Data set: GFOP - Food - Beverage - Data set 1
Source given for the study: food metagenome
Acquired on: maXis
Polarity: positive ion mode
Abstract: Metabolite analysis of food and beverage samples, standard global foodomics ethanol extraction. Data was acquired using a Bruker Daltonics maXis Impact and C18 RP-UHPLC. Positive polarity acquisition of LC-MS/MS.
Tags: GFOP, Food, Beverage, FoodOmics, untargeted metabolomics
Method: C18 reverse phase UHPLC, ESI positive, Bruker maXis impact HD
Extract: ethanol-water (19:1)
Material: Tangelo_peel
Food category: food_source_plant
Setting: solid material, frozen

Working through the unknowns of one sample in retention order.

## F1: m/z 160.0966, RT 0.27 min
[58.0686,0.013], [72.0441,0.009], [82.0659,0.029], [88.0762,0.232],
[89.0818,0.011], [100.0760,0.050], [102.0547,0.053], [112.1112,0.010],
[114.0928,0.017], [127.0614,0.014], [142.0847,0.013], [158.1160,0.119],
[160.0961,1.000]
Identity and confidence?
Ion C7H14NO3+, likely [M+H]+ of C7H13NO3; structure open.
Assigned peaks: 160.0961: precursor; 102.0547: C4H8NO2+ loss of C3H6O; 100.0760: C5H10NO+ loss of C2H4O2; 88.0762: C4H10NO+ loss of C3H4O2; 82.0659: C5H8N+ loss of C2H6O3

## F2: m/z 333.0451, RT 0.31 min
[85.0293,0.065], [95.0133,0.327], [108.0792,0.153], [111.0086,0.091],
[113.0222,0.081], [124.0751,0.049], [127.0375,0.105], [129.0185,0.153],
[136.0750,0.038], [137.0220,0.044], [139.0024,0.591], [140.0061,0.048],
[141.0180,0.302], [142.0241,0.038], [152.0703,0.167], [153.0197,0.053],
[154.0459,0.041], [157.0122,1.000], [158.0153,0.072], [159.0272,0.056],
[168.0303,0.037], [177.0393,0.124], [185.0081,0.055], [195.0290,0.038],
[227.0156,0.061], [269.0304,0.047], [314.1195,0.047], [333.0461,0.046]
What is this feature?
Neutral losses: C6H8O6 to 157.0122. Low-mass fragments fit 141.0180 C6H5O4+, 129.0185 C5H5O4+. No confident formula. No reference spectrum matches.

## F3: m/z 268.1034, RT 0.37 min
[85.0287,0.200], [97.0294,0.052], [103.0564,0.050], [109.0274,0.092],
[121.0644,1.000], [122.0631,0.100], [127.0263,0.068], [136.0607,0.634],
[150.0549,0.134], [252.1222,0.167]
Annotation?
[M+H]+ of C10H13N5O4; a weak lead is Adenosine, Nc1ncnc2c1ncn2C1OC(CO)C(O)C1O or something close to it. This scan alone may not settle the call.
Chance of each structure for C10H13N5O4 [M+H]+: Adenosine, Nc1ncnc2c1ncn2C1OC(CO)C(O)C1O, p=0.39; 2-(6-aminopurin-9-yl)-2-(hydroxymethyl)oxolane-3,4-diol, Nc1ncnc2c1ncn2C1(CO)OCC(O)C1O, p=0.04; not listed, p=0.57
Assigned peaks: 150.0549: C8H8NO2+; 109.0274: C6H5O2+; 85.0287: C4H5O2+

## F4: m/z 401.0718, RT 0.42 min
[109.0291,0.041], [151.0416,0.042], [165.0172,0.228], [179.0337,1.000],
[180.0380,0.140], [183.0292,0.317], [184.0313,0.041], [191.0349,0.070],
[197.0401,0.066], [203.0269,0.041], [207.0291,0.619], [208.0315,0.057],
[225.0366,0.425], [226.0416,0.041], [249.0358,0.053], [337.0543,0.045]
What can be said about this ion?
Best ion formula, uncertain: C16H17O12+.
Assigned peaks: 337.0543: C15H13O9+ loss of CH2O2 + H2O; 207.0291: C10H7O5+; 183.0292: C8H7O5+; 179.0337: C9H7O4+; 165.0172: C8H5O4+; 109.0291: C6H5O2+

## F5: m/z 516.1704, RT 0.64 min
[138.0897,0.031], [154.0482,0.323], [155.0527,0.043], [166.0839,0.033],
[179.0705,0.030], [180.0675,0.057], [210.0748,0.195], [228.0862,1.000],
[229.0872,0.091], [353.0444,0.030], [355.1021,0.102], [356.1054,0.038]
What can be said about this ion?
No confident formula. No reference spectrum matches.

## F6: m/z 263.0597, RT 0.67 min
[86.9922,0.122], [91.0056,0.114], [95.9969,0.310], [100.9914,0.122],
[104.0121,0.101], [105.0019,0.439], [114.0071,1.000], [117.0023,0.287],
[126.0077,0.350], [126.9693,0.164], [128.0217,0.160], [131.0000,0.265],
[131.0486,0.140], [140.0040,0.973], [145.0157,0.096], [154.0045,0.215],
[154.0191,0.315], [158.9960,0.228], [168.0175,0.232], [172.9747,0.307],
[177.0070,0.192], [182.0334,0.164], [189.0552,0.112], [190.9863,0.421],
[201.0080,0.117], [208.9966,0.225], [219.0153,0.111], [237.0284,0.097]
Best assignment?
Neutral losses: C6H10O4 to 117.0023. No confident formula. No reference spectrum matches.

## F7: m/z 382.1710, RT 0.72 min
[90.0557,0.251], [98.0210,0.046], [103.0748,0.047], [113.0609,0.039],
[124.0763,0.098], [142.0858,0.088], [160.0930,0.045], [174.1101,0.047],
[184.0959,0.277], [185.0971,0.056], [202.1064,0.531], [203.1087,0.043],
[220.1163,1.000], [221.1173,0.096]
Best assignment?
The ion is C15H28NO10+.

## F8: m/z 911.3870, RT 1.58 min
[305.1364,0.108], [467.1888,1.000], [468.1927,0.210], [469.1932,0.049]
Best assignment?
Best ion formula, uncertain: C42H64NaO20+.

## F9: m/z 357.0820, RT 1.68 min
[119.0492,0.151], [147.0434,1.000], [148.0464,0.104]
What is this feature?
Likely Coumaroyl + C6H9O8, O=C(C=Cc1ccc(O)cc1)OC(C(=O)O)C(O)C(O)C(O)C(=O)O (C15H16O10, [M+H]+).
Chance of each structure for C15H16O10 [M+H]+: Coumaroyl + C6H9O8, O=C(C=Cc1ccc(O)cc1)OC(C(=O)O)C(O)C(O)C(O)C(=O)O, p=0.81; not listed, p=0.19
Assigned peaks: 147.0434: C9H7O2+ coumaroyl acylium; 119.0492: C8H7O+

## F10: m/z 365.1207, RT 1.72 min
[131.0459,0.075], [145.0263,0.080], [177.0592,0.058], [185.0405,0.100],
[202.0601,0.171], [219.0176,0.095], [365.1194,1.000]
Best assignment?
[M+Na]+ of C16H22O8; a weak lead is coniferin, COc1cc(C=CCO)ccc1OC1OC(CO)C(O)C(O)C1O or something close to it. This scan alone may not settle the call.
Chance of each structure for C16H22O8 [M+Na]+: coniferin, COc1cc(C=CCO)ccc1OC1OC(CO)C(O)C(O)C1O, p=0.67; COc1cc(CC=COC2OC(CO)C(O)C(O)C2O)ccc1O, p=0.03; not listed, p=0.30
Assigned peaks: 365.1194: precursor; 202.0601: C10H11NaO3+•; 145.0263: C7H6NaO2+; 131.0459: C7H8NaO+

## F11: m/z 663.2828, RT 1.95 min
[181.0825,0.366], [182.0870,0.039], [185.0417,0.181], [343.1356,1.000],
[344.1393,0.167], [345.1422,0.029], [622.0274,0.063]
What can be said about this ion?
No confident formula. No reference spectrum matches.

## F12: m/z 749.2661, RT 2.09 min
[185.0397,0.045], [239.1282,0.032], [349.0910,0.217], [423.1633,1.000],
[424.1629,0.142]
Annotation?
Ranked ion formulas (unconfirmed): C37H41N4O13+ 0.08. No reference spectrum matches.

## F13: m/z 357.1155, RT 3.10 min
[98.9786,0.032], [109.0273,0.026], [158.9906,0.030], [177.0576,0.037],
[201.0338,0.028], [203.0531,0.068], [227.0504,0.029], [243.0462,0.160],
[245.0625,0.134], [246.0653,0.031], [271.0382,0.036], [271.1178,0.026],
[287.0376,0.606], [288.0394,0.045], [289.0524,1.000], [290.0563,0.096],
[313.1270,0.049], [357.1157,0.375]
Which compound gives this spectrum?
Ion C14H22NaO9+, likely [M+Na]+ of C14H22O9; structure open.
Chance of each structure for C14H22O9 [M+Na]+: C=CC(C)(C)OC1OC(COC(=O)CC(=O)O)C(O)C(O)C1O (in silico), p=0.09; CC(C)=CCOC1OC(COC(=O)CC(=O)O)C(O)C(O)C1O (in silico), p=0.03; not listed, p=0.88
Assigned peaks: 357.1157: precursor; 289.0524: C9H14NaO9+ loss of C5H8; 287.0376: C9H12NaO9+ loss of C5H10; 245.0625: C8H14NaO7+; 243.0462: C8H12NaO7+; 203.0531: C6H12NaO6+

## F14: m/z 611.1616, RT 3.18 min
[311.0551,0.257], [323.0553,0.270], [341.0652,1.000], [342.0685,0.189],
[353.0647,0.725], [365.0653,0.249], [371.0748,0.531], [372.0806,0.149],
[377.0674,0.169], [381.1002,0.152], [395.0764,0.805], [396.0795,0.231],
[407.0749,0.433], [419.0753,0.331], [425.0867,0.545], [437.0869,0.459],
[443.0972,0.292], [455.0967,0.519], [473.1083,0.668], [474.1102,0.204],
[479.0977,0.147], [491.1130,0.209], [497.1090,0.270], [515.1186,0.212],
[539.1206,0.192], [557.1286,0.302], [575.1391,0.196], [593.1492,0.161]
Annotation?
The ion is C27H31O16+.

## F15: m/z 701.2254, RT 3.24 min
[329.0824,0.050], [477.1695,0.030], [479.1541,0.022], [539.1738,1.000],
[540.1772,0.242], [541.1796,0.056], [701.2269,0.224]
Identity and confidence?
Ion C29H42NaO18+, likely [M+Na]+ of C29H42O18; structure open.
Assigned peaks: 701.2269: precursor; 329.0824: C12H18NaO9+
